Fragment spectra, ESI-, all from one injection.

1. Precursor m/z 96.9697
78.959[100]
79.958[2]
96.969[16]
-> Reads as inorganic or metal-containing ion. Confidence 0.65. Retention 19.3 min. CE 30.

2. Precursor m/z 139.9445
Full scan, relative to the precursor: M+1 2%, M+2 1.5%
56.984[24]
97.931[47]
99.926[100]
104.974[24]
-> Reads as inorganic or metal-containing ion. Confidence 0.65. Retention 18.0 min. CE 30.

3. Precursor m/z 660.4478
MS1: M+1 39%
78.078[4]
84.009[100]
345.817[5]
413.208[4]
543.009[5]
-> No annotation. Retention 17.3 min. CE 30.

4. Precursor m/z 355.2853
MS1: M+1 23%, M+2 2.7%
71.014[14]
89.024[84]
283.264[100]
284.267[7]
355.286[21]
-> [M-H]- of C21H40O4; a weak lead is FAHFA 18:0/3:0, CCCCCCCCCCCCCCCCCC(=O)OC(C)C(=O)O or something close to it. Likely class: Fatty Acyls. Confidence 0.58. Retention 16.2 min. CE 30.
Ranked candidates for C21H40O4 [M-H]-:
  FAHFA 18:0/3:0, CCCCCCCCCCCCCCCCCC(=O)OC(C)C(=O)O, p=45%
  none of these, p=55%
Assigned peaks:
  355.286 C21H39O4- precursor
  283.264 C18H35O2-
  89.024 C3H5O3-
  71.014 C3H3O2-

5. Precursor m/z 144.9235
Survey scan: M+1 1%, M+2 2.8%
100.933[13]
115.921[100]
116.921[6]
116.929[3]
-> Reads as inorganic or metal-containing ion. Confidence 0.80. Retention 18.1 min. CE 30.

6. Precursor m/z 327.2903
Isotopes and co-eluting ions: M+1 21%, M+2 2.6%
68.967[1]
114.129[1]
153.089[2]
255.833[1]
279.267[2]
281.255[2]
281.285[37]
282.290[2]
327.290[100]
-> Composition C20H39O3-; not identified further. A better scan would help confirm this. Confidence 0.97. Retention 16.0 min. CE 30.
Assigned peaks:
  327.290 C20H39O3- precursor
  281.285 C19H37O-

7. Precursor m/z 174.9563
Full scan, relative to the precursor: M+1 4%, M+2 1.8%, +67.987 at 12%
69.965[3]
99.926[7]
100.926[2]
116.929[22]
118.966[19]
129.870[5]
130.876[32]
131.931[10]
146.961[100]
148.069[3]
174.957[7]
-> Reads as inorganic or metal-containing ion. Confidence 0.80. Retention 18.1 min. CE 30.

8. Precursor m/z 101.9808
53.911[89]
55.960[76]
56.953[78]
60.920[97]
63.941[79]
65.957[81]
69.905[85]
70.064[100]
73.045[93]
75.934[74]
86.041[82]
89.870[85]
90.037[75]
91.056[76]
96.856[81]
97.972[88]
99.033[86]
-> Reads as inorganic or metal-containing ion. Confidence 0.65. The spectrum may be mixed. Retention 18.0 min. CE 30.

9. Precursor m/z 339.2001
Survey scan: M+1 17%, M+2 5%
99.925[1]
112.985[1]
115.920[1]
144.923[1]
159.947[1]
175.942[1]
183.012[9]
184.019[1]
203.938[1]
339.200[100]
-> Tentative composition C19H31O3S-. Confidence 0.59. Retention 18.1 min. CE 30.
Ranked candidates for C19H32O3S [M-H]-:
  4-tridecan-3-ylbenzenesulfonic acid, CCCCCCCCCCC(CC)c1ccc(S(=O)(=O)O)cc1, p=11%
  4-tridecylbenzenesulfonic acid, CCCCCCCCCCCCCc1ccc(S(=O)(=O)O)cc1, p=4%
  4-(5-methyldodecan-3-yl)benzenesulfonic acid, CCCCCCCC(C)CC(CC)c1ccc(S(=O)(=O)O)cc1, p=4%
  none of these, p=81%
Assigned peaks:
  339.200 C19H31O3S- precursor
  183.012 C8H7O3S-

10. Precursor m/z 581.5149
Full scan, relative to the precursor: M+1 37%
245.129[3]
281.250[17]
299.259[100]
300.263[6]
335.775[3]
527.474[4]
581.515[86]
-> [M-H]- of C36H70O5; a weak lead is 12-(7-hydroxyoctadecanoyloxy)octadecanoic acid, CCCCCCCCCCCC(O)CCCCCC(=O)OC(CCCCCC)CCCCCCCCCCC(=O)O or something close to it. Confidence 0.51. Retention 17.0 min. CE 30.
Ranked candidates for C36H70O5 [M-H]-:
  12-(12-hydroxyoctadecanoyloxy)octadecanoic acid, CCCCCCC(O)CCCCCCCCCCC(=O)OC(CCCCCC)CCCCCCCCCCC(=O)O, p=30%
  12-(7-hydroxyoctadecanoyloxy)octadecanoic acid, CCCCCCCCCCCC(O)CCCCCC(=O)OC(CCCCCC)CCCCCCCCCCC(=O)O, p=27%
  4-(12-hydroxyoctadecanoyloxy)octadecanoic acid, CCCCCCCCCCCCCCC(CCC(=O)O)OC(=O)CCCCCCCCCCC(O)CCCCCC, p=16%
  2-(12-hydroxyoctadecanoyloxy)octadecanoic acid, CCCCCCCCCCCCCCCCC(OC(=O)CCCCCCCCCCC(O)CCCCCC)C(=O)O, p=6%
  none of these, p=21%
Assigned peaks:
  581.515 C36H69O5- precursor
  299.259 C18H35O3-

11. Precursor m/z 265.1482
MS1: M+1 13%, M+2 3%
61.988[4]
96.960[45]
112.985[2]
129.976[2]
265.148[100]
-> Likely Dodecyl sulfate, CCCCCCCCCCCCOS(=O)(=O)O or a close isomer (C12H26O4S, [M-H]-). Likely class: Organic sulfuric acids and derivatives. Confidence 0.88. Retention 18.1 min. CE 30.
Ranked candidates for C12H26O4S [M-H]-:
  Dodecyl sulfate, CCCCCCCCCCCCOS(=O)(=O)O, p=88%
  none of these, p=12%
Assigned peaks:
  265.148 C12H25O4S- precursor
  96.960 HO4S-

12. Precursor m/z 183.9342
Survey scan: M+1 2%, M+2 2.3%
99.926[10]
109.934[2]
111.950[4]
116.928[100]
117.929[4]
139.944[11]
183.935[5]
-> Reads as inorganic or metal-containing ion. Confidence 0.80. Retention 15.9 min. CE 30.

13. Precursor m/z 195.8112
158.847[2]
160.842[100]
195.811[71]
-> Reads as inorganic or metal-containing ion. Confidence 0.80. Retention 18.1 min. CE 30.

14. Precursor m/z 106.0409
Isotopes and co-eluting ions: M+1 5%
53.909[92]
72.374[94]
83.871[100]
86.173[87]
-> Tentative composition C5H4N3-. A better scan would help confirm this. Some main peaks are unassigned, so the spectrum may be mixed. Retention 15.8 min. CE 30.

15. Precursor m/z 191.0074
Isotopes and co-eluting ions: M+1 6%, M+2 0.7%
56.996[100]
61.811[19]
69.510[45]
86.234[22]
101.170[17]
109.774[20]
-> Composition C6H4N2NaO4-; not identified further. Another ion of the same compound would help confirm this. Some main peaks are unassigned, so the spectrum may be mixed. Retention 15.9 min. CE 30.

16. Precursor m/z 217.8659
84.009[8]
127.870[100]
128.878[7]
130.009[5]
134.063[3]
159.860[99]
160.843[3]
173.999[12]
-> Reads as inorganic or metal-containing ion. Confidence 0.80. Retention 18.2 min. CE 30.

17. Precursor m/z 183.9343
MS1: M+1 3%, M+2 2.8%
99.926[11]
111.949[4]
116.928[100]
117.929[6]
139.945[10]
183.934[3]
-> Reads as inorganic or metal-containing ion. Confidence 0.80. Retention 16.5 min. CE 30.

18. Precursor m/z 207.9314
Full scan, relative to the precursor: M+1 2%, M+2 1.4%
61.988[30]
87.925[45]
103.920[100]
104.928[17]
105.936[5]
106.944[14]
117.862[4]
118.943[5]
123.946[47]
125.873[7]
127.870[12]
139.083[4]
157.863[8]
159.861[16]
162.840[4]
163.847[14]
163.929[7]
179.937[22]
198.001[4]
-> Reads as inorganic or metal-containing ion. Confidence 0.80. Retention 18.8 min. CE 30.

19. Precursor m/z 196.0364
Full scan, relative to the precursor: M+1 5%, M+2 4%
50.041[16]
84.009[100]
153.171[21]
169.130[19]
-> Likely formula C7H7N3O4 ([M-H]-, ion C7H6N3O4-). Confidence 0.71. Retention 16.5 min. CE 30.
Ranked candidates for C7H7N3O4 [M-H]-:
  nihydrazone, CC(=O)NN=Cc1ccc([N+](=O)[O-])o1, p=26%
  4-amino-2,6-dinitrotoluene, Cc1c([N+](=O)[O-])cc(N)cc1[N+](=O)[O-], p=4%
  none of these, p=70%
Assigned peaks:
  84.009 C3H2NO2-

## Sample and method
Acquired on: Thermo Scientific Q Exactive Plus
